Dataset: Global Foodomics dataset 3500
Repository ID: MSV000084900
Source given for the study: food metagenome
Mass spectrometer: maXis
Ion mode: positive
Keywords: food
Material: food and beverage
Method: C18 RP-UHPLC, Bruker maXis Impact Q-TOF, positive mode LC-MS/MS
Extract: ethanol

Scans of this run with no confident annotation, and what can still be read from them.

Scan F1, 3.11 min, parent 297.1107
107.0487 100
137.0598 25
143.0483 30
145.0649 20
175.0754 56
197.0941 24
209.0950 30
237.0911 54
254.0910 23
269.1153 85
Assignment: C18H17O4+; most likely C18H16O4 as [M+H]+. No structure assigned. Confidence 0.78.
Peak assignments: 269.1153 C17H17O3+ loss of CO; 254.0910 C16H14O3+•; 237.0911 C16H13O2+ loss of C2H4O2; 209.0950 C15H13O+ loss of C3H4O3; 197.0941 C14H13O+ loss of C4H4O3; 175.0754 C11H11O2+ loss of C7H6O2; 145.0649 C10H9O+ loss of C8H8O3; 143.0483 C10H7O+ loss of C8H10O3; 137.0598 C8H9O2+ loss of C10H8O2; 107.0487 C7H7O+ loss of C11H10O3
Chance of each structure for C18H16O4 [M+H]+: 4-Ethyl-7-hydroxy-3-(p-methoxyphenyl)coumarin, CCc1c(-c2ccc(OC)cc2)c(=O)oc2cc(O)ccc12 (34%); COc1ccc(-c2cc(O)c3c(C)oc(C)c3c(=O)c2)cc1 (7%); not listed (59%)

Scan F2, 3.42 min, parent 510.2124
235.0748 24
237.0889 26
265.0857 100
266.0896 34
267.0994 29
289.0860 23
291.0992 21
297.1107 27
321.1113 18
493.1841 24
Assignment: Neutral losses: NH3 to 493.1841. No formula scored well. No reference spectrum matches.

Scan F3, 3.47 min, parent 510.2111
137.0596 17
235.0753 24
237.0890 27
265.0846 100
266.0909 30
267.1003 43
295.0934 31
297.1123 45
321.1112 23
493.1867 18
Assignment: Tentative formulas, best first: C20H36N3O10S+ (score 0.30, explains 100%). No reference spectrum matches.
